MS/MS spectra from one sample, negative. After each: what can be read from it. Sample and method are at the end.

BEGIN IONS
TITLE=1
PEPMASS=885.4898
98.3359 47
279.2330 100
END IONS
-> Best ion formula, uncertain: C47H75NaO12P-. Energy setting: 27.5.
Peak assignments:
- 279.2330 C18H31O2-

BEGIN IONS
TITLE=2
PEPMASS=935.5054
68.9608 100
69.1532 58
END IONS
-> Ion formula C51H77NaO12P-; adduct and structure open. Another ion of the same compound would help confirm this. Much of the strong signal is not assigned to this ion. Energy setting: 27.5.

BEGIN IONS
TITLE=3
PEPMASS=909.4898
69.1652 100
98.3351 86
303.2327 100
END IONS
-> Best ion formula, uncertain: C49H75NaO12P-. Another ion of the same compound would help confirm this. Much of the strong signal is not assigned to this ion. Energy setting: 27.5.

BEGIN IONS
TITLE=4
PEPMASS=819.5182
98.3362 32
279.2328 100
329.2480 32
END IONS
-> C46H76O10P-; most likely C46H77O10P as [M-H]-. No structure assigned. Class: Glycerophospholipids. Estimated probability 0.99. Energy setting: 27.5.
Peak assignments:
- 279.2328 C18H31O2-
- 329.2480 C22H33O2-

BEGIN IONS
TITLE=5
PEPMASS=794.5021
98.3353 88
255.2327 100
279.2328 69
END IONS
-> Best ion formula, uncertain: C44H74O10P-. Energy setting: 27.5.

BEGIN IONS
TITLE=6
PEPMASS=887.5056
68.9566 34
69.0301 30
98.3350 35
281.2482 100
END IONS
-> Best ion formula, uncertain: C47H77NaO12P-. Energy setting: 27.5.
Peak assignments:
- 281.2482 C18H33O2-

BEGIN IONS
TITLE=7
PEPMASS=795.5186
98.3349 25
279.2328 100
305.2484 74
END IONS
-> C44H76O10P-; most likely C44H77O10P as [M-H]-. No structure assigned. Class: Glycerophospholipids. Estimated probability 0.98. Energy setting: 27.5.
Peak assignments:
- 279.2328 C18H31O2-
- 305.2484 C20H33O2-

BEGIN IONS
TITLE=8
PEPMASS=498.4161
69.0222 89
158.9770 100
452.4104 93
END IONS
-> Ion formula C29H56NO5-; adduct and structure open. Estimated probability 0.94. Energy setting: 27.5.
Peak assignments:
- 452.4104 C28H54NO3- (loss of CH2O2)
